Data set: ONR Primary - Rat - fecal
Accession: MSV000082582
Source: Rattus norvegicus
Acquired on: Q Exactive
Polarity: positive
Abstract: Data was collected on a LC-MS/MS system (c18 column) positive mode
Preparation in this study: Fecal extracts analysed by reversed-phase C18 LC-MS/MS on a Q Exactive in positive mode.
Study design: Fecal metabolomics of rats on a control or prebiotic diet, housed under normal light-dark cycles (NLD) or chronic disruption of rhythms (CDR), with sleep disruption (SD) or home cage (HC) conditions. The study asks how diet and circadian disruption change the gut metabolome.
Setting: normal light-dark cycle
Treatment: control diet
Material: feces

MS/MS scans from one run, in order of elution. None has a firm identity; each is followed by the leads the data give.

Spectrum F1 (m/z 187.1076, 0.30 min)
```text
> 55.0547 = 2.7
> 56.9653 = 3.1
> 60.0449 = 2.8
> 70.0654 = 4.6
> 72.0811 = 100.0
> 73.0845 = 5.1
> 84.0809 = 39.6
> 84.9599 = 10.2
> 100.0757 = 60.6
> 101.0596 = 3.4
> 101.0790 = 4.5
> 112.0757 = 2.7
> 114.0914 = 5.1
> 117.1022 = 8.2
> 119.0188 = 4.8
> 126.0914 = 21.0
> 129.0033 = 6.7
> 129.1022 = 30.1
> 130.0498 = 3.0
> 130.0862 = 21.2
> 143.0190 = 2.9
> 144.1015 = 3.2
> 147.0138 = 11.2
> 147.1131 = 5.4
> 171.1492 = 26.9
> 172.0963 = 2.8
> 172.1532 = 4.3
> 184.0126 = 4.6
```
Tentative composition C8H15N2O3+. Confidence 0.70.
Fragment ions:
130.0862 C6H12NO2+ loss of C2H3NO
129.1022 C6H13N2O+ loss of C2H2O2
126.0914 C7H12NO+ loss of CH3NO2
117.1022 C5H13N2O+ loss of C3H2O2
114.0914 C6H12NO+ loss of C2H3NO2
100.0757 C5H10NO+ loss of C3H5NO2
84.0809 C5H10N+ loss of C3H5NO3
72.0811 C4H10N+ loss of C4H5NO3
70.0654 C4H8N+ loss of C4H7NO3

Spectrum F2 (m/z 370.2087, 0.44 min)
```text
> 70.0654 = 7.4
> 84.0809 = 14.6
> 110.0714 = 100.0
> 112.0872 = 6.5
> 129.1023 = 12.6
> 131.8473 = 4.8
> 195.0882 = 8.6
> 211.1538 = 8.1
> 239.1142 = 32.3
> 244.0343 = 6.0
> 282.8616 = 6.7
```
[M+H]+ of C16H27N5O5; a weak lead is CCC(C)C(NC(=O)C(N)Cc1cnc[nH]1)C(=O)NC(C(=O)O)C(C)O or something close to it. Likely class: Polypeptides. Confidence 0.51.
Fragment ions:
239.1142 C10H15N4O3+ loss of C6H13NO2
195.0882 C8H11N4O2+ loss of C8H17NO3
129.1023 C6H13N2O+
112.0872 C5H10N3+
110.0714 C5H8N3+
84.0809 C5H10N+
70.0654 C4H8N+

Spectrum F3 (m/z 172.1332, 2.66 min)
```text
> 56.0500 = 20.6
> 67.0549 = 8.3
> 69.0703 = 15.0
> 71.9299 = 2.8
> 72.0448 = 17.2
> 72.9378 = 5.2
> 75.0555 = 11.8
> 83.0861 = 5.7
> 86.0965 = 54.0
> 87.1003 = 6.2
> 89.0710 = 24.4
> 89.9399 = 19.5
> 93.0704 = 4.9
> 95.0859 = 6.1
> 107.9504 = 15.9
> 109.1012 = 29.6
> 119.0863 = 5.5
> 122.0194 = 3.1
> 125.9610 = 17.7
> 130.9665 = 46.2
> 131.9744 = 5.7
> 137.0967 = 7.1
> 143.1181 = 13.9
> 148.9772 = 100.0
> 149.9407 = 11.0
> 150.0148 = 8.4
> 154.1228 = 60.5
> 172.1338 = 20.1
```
Tentative composition C9H18NO2+. Much of the strong signal is not assigned to this ion.

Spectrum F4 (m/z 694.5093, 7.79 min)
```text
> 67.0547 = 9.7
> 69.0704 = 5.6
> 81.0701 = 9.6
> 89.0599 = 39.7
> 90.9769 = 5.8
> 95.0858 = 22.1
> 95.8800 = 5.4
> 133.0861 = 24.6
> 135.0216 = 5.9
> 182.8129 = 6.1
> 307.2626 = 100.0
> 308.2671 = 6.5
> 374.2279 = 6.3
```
Likely formula C36H68O11 ([M+NH4]+, ion C36H72NO11+). Confidence 0.89.
Possible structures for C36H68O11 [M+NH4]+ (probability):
CCCCCC=CCC=CCCCCCCCC(=O)OCCOCCOCCOCCOCCOCCOCCOCCOCCO (in silico): 22%
something else: 78%
Fragment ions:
307.2626 C20H35O2+
133.0861 C6H13O3+
95.0858 C7H11+
89.0599 C4H9O2+
81.0701 C6H9+
69.0704 C5H9+
67.0547 C5H7+

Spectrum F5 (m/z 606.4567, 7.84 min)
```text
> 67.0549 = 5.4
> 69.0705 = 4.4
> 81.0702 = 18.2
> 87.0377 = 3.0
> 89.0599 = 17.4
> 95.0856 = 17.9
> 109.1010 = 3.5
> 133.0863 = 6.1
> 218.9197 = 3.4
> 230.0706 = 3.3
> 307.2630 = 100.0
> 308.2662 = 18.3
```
Likely formula C32H60O9 ([M+NH4]+, ion C32H64NO9+). Confidence 0.87.
Possible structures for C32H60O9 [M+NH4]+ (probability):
CCCCCC=CCC=CCCCCCCCC(=O)OCCOCCOCCOCCOCCOCCOCCO (in silico): 18%
something else: 82%
Fragment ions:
307.2630 C20H35O2+
95.0856 C7H11+
81.0702 C6H9+
69.0705 C5H9+
67.0549 C5H7+

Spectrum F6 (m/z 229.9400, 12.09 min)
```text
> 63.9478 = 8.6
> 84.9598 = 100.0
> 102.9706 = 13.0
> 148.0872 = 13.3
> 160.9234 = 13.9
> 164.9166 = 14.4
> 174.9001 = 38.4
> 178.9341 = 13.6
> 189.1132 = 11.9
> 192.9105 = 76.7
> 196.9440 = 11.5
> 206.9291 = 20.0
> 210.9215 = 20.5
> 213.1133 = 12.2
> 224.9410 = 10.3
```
Likely inorganic or metal-containing ion. Confidence 0.65.
